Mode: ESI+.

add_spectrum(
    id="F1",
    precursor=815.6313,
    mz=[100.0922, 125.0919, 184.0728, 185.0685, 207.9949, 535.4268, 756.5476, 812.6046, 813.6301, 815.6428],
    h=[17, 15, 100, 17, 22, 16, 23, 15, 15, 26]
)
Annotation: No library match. Formula: undetermined. Eluted at 11.0 min.

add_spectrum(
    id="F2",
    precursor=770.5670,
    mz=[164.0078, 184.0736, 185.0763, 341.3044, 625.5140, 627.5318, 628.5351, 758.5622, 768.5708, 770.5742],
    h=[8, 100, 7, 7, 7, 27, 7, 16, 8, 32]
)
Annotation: Tentative composition C43H81NO8P+. Class: Glycerophospholipids. Estimated probability 0.83. Eluted at 9.6 min.
Fragment ions: 341.3044 = C21H41O3+ | 627.5318 = C41H71O4+ loss of C2H10NO4P | 770.5742 = C43H81NO8P+ precursor

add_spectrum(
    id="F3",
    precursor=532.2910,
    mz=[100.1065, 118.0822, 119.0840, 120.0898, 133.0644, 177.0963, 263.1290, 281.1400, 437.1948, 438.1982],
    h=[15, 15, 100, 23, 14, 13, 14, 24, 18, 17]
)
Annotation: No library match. Formula: undetermined. Eluted at 6.0 min.

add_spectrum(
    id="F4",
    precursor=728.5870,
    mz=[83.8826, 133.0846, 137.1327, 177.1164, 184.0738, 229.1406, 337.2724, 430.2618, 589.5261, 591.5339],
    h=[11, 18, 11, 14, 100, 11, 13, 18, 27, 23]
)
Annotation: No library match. Formula: undetermined. Small ions: 137.1327 C10H17+. Eluted at 9.9 min.

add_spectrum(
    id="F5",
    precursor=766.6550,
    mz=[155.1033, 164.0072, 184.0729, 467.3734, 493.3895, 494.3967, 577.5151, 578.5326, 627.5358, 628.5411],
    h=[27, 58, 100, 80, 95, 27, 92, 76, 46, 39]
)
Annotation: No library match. Formula: undetermined. Eluted at 10.8 min.

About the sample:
Organism listed for the study: Homo sapiens
Mass spectrometer: maXis
Preparation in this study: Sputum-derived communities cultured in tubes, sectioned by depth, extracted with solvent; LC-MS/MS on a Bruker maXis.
Material: sputum culture section
Data set: 3D WinCF Tubes
